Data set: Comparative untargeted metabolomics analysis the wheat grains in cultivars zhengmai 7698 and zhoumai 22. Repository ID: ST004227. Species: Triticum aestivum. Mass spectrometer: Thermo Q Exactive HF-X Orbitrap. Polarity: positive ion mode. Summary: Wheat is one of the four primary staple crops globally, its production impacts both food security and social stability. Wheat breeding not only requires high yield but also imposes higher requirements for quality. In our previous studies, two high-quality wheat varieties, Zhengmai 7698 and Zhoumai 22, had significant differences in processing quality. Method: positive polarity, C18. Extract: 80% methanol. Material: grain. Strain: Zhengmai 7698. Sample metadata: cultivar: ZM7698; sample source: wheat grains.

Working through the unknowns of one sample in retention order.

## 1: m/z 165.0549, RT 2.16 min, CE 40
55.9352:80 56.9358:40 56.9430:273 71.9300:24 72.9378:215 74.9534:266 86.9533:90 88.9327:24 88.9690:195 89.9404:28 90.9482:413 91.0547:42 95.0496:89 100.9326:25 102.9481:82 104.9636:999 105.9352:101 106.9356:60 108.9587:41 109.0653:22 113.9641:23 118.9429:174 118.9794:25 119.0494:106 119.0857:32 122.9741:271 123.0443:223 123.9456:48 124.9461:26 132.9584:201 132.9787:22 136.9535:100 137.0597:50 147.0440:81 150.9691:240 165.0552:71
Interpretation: Likely inorganic or metal-containing ion. Estimated probability 0.80. The spectrum may be mixed.

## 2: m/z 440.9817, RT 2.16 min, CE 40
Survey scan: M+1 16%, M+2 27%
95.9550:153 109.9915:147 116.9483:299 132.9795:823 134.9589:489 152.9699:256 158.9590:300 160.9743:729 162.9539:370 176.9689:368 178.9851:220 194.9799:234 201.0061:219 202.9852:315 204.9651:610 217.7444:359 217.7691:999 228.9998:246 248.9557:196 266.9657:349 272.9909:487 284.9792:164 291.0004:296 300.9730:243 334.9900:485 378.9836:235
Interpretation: Likely inorganic or metal-containing ion. Estimated probability 0.65.

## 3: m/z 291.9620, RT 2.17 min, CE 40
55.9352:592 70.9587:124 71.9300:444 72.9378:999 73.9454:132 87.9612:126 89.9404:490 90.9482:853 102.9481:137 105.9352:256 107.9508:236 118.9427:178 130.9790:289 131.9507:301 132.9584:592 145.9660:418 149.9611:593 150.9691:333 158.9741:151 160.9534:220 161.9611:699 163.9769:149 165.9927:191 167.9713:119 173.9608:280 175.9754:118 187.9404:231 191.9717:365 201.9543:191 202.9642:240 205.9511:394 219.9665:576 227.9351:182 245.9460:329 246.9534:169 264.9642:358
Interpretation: Likely inorganic or metal-containing ion. Estimated probability 0.80. The spectrum may be mixed.

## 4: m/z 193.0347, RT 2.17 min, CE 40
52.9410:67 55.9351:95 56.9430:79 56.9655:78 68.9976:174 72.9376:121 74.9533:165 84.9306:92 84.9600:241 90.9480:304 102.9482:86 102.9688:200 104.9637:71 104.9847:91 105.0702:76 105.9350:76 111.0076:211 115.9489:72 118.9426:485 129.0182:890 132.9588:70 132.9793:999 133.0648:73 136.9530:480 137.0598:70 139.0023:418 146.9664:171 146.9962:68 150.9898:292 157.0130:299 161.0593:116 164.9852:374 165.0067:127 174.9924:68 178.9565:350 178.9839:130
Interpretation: Ion formula C6H9O7+; adduct and structure open. Some main peaks are unassigned, so the spectrum may be mixed. The spectrum may be mixed.

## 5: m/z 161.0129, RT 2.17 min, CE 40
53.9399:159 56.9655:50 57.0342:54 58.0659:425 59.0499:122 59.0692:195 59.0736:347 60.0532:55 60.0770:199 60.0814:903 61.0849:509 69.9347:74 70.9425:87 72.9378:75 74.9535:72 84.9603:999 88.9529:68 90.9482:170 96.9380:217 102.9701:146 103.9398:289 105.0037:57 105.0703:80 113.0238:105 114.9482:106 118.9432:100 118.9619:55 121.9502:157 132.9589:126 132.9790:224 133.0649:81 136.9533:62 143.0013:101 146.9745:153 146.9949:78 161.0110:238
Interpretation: Small ions: 113.0238 C5H5O3+, 57.0342 C3H5O+. The spectrum may be mixed.

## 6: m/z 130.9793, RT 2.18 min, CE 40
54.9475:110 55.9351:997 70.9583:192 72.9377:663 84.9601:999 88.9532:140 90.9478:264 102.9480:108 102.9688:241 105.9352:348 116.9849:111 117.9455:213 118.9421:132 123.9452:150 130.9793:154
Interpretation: Likely inorganic or metal-containing ion. Estimated probability 0.80. The spectrum may be mixed.

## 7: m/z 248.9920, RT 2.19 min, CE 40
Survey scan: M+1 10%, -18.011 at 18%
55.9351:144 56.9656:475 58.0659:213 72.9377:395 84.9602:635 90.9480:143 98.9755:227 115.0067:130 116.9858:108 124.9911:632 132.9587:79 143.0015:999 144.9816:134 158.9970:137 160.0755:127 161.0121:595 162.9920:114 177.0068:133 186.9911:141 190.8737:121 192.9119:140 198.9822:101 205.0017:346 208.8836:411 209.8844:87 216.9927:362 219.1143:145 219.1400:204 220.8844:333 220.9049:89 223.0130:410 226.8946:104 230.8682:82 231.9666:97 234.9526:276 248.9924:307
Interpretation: Mass differences fit CO2 to 205.0017, C3H2O3 to 162.9920.

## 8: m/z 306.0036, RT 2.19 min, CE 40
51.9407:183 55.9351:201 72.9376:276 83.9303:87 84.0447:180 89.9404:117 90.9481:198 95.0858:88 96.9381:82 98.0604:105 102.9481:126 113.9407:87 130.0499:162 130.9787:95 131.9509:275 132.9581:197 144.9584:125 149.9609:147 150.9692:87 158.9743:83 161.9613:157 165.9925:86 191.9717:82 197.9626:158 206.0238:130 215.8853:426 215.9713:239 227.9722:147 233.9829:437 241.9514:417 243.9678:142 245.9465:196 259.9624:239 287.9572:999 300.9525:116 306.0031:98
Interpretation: Likely inorganic or metal-containing ion. Estimated probability 0.80. The spectrum may be mixed.

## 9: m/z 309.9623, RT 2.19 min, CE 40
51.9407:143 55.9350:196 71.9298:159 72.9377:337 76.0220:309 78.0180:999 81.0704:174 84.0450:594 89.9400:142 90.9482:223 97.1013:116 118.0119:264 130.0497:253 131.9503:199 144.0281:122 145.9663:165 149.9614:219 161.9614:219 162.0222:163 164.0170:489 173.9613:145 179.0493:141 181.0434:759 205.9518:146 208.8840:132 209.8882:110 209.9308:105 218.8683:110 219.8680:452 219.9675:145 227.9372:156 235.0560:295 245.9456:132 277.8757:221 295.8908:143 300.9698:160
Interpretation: Small ions: 97.1013 C7H13+, 84.0450 C4H6NO+, 81.0704 C6H9+. Possible markers: 84.0450 (glutamate or glutamine fragment). The spectrum may be mixed.

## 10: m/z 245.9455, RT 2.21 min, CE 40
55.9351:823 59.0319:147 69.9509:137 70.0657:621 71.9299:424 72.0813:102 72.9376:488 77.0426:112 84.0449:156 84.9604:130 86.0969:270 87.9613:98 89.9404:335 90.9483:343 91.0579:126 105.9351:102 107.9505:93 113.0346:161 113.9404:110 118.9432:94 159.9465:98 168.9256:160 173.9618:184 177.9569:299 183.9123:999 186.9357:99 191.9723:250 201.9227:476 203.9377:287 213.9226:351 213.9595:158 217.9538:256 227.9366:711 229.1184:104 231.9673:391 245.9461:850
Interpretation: Likely inorganic or metal-containing ion. Estimated probability 0.80. The spectrum may be mixed.

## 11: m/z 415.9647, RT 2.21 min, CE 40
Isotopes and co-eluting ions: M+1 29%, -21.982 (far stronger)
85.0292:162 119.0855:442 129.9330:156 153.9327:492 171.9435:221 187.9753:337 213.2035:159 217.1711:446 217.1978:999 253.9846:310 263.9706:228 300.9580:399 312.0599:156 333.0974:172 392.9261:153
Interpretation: Small ions: 119.0855 C9H11+, 85.0292 C4H5O2+.

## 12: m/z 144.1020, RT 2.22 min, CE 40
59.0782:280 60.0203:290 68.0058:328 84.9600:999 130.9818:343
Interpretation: Ion formula C7H14NO2+; adduct and structure open. Some main peaks are unassigned, so the spectrum may be mixed. The spectrum may be mixed.

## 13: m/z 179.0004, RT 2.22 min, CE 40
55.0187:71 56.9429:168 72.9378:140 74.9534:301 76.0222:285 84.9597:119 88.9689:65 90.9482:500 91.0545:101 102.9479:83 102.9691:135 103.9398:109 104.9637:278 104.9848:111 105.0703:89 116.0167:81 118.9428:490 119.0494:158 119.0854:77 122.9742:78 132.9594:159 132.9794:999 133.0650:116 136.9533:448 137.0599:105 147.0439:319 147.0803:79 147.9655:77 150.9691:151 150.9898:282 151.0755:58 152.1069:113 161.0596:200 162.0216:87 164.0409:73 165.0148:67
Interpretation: Likely inorganic or metal-containing ion. Estimated probability 0.80. The spectrum may be mixed.

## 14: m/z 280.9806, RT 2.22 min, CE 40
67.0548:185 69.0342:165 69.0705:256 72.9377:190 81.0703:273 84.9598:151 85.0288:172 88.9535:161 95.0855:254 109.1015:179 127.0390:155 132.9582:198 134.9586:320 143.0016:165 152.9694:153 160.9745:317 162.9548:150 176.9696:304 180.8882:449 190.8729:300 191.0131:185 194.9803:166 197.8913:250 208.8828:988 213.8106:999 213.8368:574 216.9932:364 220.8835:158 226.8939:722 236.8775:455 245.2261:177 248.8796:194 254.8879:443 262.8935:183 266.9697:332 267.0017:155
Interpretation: Likely inorganic or metal-containing ion. Estimated probability 0.80. The spectrum may be mixed.

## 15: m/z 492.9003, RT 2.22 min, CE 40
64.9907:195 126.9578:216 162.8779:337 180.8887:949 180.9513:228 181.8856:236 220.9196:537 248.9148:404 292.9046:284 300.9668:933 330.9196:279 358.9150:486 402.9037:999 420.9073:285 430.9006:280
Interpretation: Likely inorganic or metal-containing ion. Estimated probability 0.65.

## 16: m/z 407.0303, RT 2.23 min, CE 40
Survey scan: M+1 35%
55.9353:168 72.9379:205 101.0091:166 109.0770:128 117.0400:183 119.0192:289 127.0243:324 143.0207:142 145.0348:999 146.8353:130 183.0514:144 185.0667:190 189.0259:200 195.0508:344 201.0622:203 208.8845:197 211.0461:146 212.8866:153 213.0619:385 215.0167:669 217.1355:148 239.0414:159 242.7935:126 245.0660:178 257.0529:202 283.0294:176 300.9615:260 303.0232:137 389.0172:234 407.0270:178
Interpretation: Small ions: 109.0770 C6H9N2+.
